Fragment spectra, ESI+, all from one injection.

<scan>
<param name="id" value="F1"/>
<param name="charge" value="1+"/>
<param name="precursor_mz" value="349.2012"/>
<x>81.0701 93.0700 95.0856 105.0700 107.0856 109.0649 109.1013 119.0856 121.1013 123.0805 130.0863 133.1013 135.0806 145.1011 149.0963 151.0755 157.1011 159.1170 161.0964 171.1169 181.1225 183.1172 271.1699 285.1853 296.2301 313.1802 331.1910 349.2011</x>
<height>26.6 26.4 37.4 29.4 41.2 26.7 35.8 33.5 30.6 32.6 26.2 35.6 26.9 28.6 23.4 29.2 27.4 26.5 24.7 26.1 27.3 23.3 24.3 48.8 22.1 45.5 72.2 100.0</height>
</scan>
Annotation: C20H29O5+; most likely C20H28O5 as [M+H]+. No structure assigned. RT 500 s.
Assigned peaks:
349.2011 = precursor
331.1910 = C20H27O4+
313.1802 = C20H25O3+
285.1853 = C19H25O2+
271.1699 = C18H23O2+
183.1172 = C14H15+
181.1225 = C11H17O2+
171.1169 = C13H15+
161.0964 = C11H13O+
159.1170 = C12H15+
157.1011 = C12H13+
151.0755 = C9H11O2+
149.0963 = C10H13O+
145.1011 = C11H13+
135.0806 = C9H11O+
133.1013 = C10H13+
123.0805 = C8H11O+
121.1013 = C9H13+
119.0856 = C9H11+
109.1013 = C8H13+
109.0649 = C7H9O+
107.0856 = C8H11+
105.0700 = C8H9+
95.0856 = C7H11+
93.0700 = C7H9+
81.0701 = C6H9+

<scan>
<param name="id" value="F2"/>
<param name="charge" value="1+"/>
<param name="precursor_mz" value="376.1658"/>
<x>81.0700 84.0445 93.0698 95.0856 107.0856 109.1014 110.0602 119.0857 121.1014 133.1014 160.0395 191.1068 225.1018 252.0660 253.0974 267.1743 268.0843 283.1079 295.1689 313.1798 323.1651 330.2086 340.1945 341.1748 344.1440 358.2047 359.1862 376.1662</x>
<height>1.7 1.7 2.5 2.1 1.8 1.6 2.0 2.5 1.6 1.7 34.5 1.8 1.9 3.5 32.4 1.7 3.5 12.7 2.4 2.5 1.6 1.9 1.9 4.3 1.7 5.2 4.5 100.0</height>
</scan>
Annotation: C22H22N3O3+; most likely C22H21N3O3 as [M+H]+. No structure assigned. RT 493 s.
Assigned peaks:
376.1662 = precursor
283.1079 = C16H15N2O3+
268.0843 = C15H12N2O3+•
253.0974 = C15H13N2O2+
252.0660 = C15H10NO3+
225.1018 = C14H13N2O+
191.1068 = C12H15O2+
160.0395 = C9H6NO2+
133.1014 = C10H13+
121.1014 = C9H13+
119.0857 = C9H11+
110.0602 = C6H8NO+
109.1014 = C8H13+
107.0856 = C8H11+
95.0856 = C7H11+
93.0698 = C7H9+
84.0445 = C4H6NO+
81.0700 = C6H9+

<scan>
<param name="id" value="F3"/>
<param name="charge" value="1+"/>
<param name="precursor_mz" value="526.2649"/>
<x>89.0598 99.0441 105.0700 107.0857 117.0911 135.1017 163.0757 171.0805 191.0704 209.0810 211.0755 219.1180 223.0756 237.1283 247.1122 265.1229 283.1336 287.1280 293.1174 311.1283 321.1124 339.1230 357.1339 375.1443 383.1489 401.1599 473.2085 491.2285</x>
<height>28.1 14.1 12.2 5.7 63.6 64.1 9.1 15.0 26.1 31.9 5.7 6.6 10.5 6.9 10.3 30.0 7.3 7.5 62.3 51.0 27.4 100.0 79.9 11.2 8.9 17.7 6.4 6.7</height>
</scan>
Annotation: The ion is C26H40NO10+. This scan alone may not settle the call. Some main peaks are unassigned, so the spectrum may be mixed. RT 502 s.

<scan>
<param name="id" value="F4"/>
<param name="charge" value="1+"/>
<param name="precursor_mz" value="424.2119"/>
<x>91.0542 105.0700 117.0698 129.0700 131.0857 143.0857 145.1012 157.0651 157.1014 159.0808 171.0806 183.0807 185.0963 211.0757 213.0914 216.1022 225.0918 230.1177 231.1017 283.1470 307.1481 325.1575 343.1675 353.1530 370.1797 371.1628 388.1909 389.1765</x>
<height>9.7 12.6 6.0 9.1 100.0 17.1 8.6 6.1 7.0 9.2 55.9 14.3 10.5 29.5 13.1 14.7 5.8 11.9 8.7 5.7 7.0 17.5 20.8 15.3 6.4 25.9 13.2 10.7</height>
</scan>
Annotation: C25H30NO5+; most likely C25H29NO5 as [M+H]+. No structure assigned. RT 505 s.
Assigned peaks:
388.1909 = C25H26NO3+
370.1797 = C25H24NO2+
353.1530 = C25H21O2+
307.1481 = C24H19+
231.1017 = C14H15O3+
230.1177 = C14H16NO2+
225.0918 = C15H13O2+
216.1022 = C13H14NO2+
213.0914 = C14H13O2+
211.0757 = C14H11O2+
185.0963 = C13H13O+
183.0807 = C13H11O+
171.0806 = C12H11O+
159.0808 = C11H11O+
157.1014 = C12H13+
157.0651 = C11H9O+
145.1012 = C11H13+
143.0857 = C11H11+
131.0857 = C10H11+
129.0700 = C10H9+
117.0698 = C9H9+
105.0700 = C8H9+
91.0542 = C7H7+

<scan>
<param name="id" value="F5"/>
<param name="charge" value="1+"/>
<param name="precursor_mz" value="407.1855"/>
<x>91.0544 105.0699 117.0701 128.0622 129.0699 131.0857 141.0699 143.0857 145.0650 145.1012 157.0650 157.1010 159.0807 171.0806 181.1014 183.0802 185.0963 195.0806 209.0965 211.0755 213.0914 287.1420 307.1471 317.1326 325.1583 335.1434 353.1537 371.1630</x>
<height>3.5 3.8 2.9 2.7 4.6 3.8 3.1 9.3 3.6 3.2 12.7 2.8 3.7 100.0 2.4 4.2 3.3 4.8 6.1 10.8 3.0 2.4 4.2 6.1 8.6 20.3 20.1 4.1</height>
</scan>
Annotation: C25H27O5+; most likely C25H26O5 as [M+H]+. No structure assigned. RT 513 s.
Assigned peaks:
353.1537 = C25H21O2+
335.1434 = C25H19O+
325.1583 = C24H21O+
317.1326 = C25H17+
211.0755 = C14H11O2+
209.0965 = C15H13O+
195.0806 = C14H11O+
183.0802 = C13H11O+
171.0806 = C12H11O+
157.0650 = C11H9O+
143.0857 = C11H11+
129.0699 = C10H9+

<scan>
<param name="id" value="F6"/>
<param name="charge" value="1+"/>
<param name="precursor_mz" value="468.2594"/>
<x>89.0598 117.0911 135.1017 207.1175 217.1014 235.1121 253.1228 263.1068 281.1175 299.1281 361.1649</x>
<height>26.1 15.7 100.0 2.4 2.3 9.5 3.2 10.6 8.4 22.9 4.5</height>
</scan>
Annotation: C24H38NO8+; most likely C24H34O8 as [M+NH4]+. No structure assigned. This scan alone may not settle the call. RT 515 s.
Assigned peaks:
235.1121 = C17H15O+
135.1017 = C6H15O3+
117.0911 = C6H13O2+
89.0598 = C4H9O2+

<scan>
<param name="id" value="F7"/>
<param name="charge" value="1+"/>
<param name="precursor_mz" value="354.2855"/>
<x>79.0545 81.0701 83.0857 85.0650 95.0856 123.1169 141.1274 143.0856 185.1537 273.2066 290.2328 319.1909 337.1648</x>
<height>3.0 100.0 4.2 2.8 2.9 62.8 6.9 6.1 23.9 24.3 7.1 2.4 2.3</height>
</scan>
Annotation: Fragments with one fitting formula: 143.0856 C11H11+, 141.1274 C9H17O+, 123.1169 C9H15+, 81.0701 C6H9+. No formula scored well. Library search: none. RT 506 s.

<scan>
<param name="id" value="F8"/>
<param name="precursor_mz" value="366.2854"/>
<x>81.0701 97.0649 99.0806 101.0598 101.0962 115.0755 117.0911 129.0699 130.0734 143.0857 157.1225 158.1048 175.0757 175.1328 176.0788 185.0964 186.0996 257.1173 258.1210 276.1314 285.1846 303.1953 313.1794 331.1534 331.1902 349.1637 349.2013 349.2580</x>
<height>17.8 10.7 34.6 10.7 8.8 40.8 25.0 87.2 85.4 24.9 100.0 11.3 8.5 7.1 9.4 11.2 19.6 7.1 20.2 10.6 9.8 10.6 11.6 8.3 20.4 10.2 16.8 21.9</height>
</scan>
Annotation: C18H40NO6+; most likely C18H36O6 as [M+NH4]+. No structure assigned. This scan alone may not settle the call. RT 512 s.
Assigned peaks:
349.2580 = C18H37O6+
175.1328 = C9H19O3+
157.1225 = C9H17O2+
143.0857 = C11H11+
129.0699 = C10H9+
117.0911 = C6H13O2+
115.0755 = C6H11O2+
101.0962 = C6H13O+
101.0598 = C5H9O2+
99.0806 = C6H11O+
97.0649 = C6H9O+
81.0701 = C6H9+

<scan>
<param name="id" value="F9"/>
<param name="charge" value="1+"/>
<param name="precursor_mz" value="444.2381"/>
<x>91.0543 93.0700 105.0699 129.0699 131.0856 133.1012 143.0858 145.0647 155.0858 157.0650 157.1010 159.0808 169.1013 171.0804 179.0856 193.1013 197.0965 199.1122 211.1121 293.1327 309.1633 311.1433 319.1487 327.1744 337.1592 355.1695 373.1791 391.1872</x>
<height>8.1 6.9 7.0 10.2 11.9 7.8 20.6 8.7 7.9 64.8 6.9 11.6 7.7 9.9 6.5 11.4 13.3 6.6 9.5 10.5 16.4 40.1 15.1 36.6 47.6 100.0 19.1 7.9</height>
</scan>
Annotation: C25H34NO6+; most likely C25H30O6 as [M+NH4]+. No structure assigned. RT 498 s.
Assigned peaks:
373.1791 = C25H25O3+
355.1695 = C25H23O2+
327.1744 = C24H23O+
311.1433 = C23H19O+
309.1633 = C24H21+
211.1121 = C15H15O+
199.1122 = C14H15O+
197.0965 = C14H13O+
193.1013 = C15H13+
179.0856 = C14H11+
171.0804 = C12H11O+
169.1013 = C13H13+
159.0808 = C11H11O+
157.1010 = C12H13+
157.0650 = C11H9O+
155.0858 = C12H11+
145.0647 = C10H9O+
143.0858 = C11H11+
133.1012 = C10H13+
131.0856 = C10H11+
129.0699 = C10H9+
105.0699 = C8H9+
93.0700 = C7H9+
91.0543 = C7H7+

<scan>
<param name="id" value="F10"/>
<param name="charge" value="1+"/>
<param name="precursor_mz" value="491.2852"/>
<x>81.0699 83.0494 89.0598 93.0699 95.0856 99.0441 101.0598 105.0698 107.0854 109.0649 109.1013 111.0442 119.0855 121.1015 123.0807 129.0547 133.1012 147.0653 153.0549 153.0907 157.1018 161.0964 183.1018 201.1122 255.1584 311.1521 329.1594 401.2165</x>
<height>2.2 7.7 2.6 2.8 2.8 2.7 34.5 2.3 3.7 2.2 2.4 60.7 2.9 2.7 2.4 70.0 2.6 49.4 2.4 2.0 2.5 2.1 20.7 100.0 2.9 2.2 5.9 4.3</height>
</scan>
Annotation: [M+H]+ of C24H42O10, probably O=C(CCCCC(=O)OCCCCOC(=O)CCCCC(=O)OCCCCO)OCCCCO. Likely class: Carboxylic acids and derivatives. RT 492 s.
Assigned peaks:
401.2165 = C20H33O8+
329.1594 = C16H25O7+
201.1122 = C10H17O4+
183.1018 = C10H15O3+
147.0653 = C6H11O4+
129.0547 = C6H9O3+
111.0442 = C6H7O2+
101.0598 = C5H9O2+
83.0494 = C5H7O+
Ranked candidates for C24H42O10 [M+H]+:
O=C(CCCCC(=O)OCCCCOC(=O)CCCCC(=O)OCCCCO)OCCCCO 0.71
none of these 0.29

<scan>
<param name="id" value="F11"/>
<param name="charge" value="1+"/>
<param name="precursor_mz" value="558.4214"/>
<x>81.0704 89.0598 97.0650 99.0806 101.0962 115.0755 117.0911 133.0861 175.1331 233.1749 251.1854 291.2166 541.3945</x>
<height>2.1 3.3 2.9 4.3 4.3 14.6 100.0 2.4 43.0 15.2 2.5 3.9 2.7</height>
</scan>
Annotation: Tentatively PPG (9), CC(O)COC(C)COC(C)COC(C)COC(C)COC(C)COC(C)COC(C)COC(C)CO (C27H56O10, [M+NH4]+). Likely class: Organooxygen compounds. RT 517 s.
Assigned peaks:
233.1749 = C12H25O4+
175.1331 = C9H19O3+
117.0911 = C6H13O2+
115.0755 = C6H11O2+
101.0962 = C6H13O+
99.0806 = C6H11O+
Ranked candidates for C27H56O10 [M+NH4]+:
PPG (9), CC(O)COC(C)COC(C)COC(C)COC(C)COC(C)COC(C)COC(C)COC(C)CO 0.67
none of these 0.33

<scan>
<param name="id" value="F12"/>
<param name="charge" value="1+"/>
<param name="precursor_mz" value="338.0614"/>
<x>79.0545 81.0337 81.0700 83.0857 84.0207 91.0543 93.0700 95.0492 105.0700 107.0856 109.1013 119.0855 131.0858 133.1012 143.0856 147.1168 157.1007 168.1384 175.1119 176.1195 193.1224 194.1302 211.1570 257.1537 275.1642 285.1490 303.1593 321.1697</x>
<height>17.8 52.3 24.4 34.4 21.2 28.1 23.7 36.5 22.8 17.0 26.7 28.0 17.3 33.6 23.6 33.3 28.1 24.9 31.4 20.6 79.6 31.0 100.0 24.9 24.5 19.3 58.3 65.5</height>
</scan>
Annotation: Fragments with one fitting formula: 133.1012 C10H13+, 131.0858 C10H11+, 119.0855 C9H11+, 109.1013 C8H13+, 107.0856 C8H11+, 105.0700 C8H9+, 95.0492 C6H7O+, 93.0700 C7H9+, 91.0543 C7H7+, 83.0857 C6H11+, 81.0700 C6H9+, 81.0337 C5H5O+, 79.0545 C6H7+. Commonly read as 91.0543 (benzyl or tropylium), though other structures fit. No formula scored well. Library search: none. RT 486 s.

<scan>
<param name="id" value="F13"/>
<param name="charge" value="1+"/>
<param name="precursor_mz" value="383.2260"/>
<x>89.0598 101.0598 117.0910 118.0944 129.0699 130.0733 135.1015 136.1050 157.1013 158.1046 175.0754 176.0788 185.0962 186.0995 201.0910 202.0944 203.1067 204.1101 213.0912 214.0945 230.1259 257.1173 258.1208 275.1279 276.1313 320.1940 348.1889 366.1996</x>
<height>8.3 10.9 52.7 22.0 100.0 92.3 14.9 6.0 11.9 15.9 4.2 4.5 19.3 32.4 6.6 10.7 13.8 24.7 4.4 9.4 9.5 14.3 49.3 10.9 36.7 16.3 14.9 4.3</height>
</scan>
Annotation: The ion is C20H32NO6+. The selected precursor is its M+1 isotope peak. RT 514 s.

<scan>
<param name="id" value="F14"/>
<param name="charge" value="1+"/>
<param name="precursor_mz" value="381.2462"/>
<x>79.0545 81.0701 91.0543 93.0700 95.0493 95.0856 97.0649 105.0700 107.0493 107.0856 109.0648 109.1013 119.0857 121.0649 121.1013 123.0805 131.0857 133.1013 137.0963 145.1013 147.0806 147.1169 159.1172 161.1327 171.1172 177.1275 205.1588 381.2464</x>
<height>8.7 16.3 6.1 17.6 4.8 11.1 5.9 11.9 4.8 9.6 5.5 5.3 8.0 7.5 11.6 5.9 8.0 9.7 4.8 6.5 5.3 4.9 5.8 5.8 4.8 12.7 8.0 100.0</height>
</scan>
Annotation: Formula candidates: C22H37O3S+ (score 0.56, explains 100%). If C22H37O3S+: fragments: 205.1588 C14H21O+, 177.1275 C12H17O+, 171.1172 C13H15+, 161.1327 C12H17+, 159.1172 C12H15+, 147.1169 C11H15+, 147.0806 C10H11O+, 145.1013 C11H13+, 137.0963 C9H13O+, 133.1013 C10H13+, 131.0857 C10H11+, 123.0805 C8H11O+, 121.1013 C9H13+, 121.0649 C8H9O+, 119.0857 C9H11+, 109.1013 C8H13+, 109.0648 C7H9O+, 107.0856 C8H11+, 107.0493 C7H7O+, 105.0700 C8H9+, 97.0649 C6H9O+, 95.0856 C7H11+, 95.0493 C6H7O+, 93.0700 C7H9+, 91.0543 C7H7+, 81.0701 C6H9+, 79.0545 C6H7+. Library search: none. RT 497 s.

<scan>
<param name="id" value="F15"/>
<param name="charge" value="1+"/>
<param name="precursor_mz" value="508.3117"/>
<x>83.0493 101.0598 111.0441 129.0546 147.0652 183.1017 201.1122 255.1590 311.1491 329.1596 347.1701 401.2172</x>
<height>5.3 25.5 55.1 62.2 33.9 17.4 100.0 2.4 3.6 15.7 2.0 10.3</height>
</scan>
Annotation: [M+NH4]+ of C24H42O10, probably O=C(CCCCC(=O)OCCCCOC(=O)CCCCC(=O)OCCCCO)OCCCCO. Likely class: Carboxylic acids and derivatives. RT 492 s.
Assigned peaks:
201.1122 = C10H17O4+
183.1017 = C10H15O3+
147.0652 = C6H11O4+
129.0546 = C6H9O3+
111.0441 = C6H7O2+
101.0598 = C5H9O2+
83.0493 = C5H7O+
Ranked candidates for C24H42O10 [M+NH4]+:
O=C(CCCCC(=O)OCCCCOC(=O)CCCCC(=O)OCCCCO)OCCCCO 0.78
none of these 0.22

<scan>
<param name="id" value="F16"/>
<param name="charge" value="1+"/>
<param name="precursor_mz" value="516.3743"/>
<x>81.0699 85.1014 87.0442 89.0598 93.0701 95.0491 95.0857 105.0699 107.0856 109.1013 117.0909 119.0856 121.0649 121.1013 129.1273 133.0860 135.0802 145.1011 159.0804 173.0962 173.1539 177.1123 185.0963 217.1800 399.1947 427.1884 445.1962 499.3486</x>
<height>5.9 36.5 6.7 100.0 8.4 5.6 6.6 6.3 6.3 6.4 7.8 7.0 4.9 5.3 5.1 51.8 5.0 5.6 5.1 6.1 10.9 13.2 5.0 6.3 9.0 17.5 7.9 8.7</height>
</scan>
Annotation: Tentative composition C24H54NO10+. RT 505 s.
Assigned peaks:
499.3486 = C24H51O10+
217.1800 = C12H25O3+
185.0963 = C13H13O+
177.1123 = C8H17O4+
173.1539 = C10H21O2+
173.0962 = C12H13O+
159.0804 = C11H11O+
145.1011 = C11H13+
135.0802 = C9H11O+
133.0860 = C6H13O3+
129.1273 = C8H17O+
121.1013 = C9H13+
121.0649 = C8H9O+
119.0856 = C9H11+
117.0909 = C6H13O2+
109.1013 = C8H13+
107.0856 = C8H11+
105.0699 = C8H9+
95.0857 = C7H11+
95.0491 = C6H7O+
93.0701 = C7H9+
89.0598 = C4H9O2+
87.0442 = C4H7O2+
85.1014 = C6H13+
81.0699 = C6H9+
Ranked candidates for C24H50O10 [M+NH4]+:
CCCCCCOCCOCCOCCOCCOCCOCCOCCOCCOCCO 0.23
CCC(C)CCOCCOCCOCCOCCOCCOCCOCCOCCOCCO (in silico) 0.03
none of these 0.74

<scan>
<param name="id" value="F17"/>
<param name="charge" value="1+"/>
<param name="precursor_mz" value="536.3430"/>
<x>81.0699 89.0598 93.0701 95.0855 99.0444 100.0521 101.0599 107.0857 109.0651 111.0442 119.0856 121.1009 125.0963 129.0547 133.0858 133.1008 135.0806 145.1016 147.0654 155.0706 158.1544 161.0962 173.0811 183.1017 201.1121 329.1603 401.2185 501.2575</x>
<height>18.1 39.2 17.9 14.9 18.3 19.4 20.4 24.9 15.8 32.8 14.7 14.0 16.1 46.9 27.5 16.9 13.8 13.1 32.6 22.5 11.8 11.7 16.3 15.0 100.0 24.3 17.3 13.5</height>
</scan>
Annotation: C26H50NO10+; most likely C26H46O10 as [M+NH4]+. No structure assigned. RT 492 s.
Assigned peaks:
201.1121 = C10H17O4+
183.1017 = C10H15O3+
173.0811 = C8H13O4+
161.0962 = C11H13O+
158.1544 = C9H20NO+
155.0706 = C8H11O3+
147.0654 = C6H11O4+
145.1016 = C11H13+
135.0806 = C9H11O+
133.1008 = C10H13+
133.0858 = C6H13O3+
129.0547 = C6H9O3+
125.0963 = C8H13O+
121.1009 = C9H13+
119.0856 = C9H11+
111.0442 = C6H7O2+
109.0651 = C7H9O+
107.0857 = C8H11+
101.0599 = C5H9O2+
99.0444 = C5H7O2+
95.0855 = C7H11+
93.0701 = C7H9+
89.0598 = C4H9O2+
81.0699 = C6H9+

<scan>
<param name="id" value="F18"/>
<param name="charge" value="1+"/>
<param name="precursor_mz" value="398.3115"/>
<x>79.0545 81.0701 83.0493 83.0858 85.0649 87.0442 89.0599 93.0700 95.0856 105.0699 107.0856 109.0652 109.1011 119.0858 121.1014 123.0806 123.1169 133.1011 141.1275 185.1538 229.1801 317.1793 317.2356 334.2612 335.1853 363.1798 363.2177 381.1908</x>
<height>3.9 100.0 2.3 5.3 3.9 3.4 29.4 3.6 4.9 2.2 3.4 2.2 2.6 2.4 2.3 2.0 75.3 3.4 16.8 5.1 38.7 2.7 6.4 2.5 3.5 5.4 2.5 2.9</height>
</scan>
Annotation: Tentative composition C19H44NO7+. RT 515 s.
Assigned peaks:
185.1538 = C11H21O2+
141.1275 = C9H17O+
123.1169 = C9H15+
95.0856 = C7H11+
89.0599 = C4H9O2+
83.0858 = C6H11+
81.0701 = C6H9+

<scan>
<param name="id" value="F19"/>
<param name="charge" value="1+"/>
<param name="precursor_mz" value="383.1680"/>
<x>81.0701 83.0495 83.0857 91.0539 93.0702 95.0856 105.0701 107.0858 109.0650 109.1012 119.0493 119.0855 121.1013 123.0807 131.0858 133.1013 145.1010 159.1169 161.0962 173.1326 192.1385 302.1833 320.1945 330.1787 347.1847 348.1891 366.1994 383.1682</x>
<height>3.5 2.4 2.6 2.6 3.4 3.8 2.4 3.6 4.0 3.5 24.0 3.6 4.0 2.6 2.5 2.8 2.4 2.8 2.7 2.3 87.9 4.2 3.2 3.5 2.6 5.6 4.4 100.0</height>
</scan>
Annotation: The ion is C17H28NaO8+. This ion alone may not settle the call. RT 485 s.

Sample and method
Source given for the study: environmental samples
Mass spectrometer: Q Exactive
Study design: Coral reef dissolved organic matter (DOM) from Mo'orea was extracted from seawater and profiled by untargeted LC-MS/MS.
Material: seawater DOM (PPL extract)
Method: Q Exactive LC-MS/MS, PPL extract
Setting: coral reef, Mo'orea
Dataset: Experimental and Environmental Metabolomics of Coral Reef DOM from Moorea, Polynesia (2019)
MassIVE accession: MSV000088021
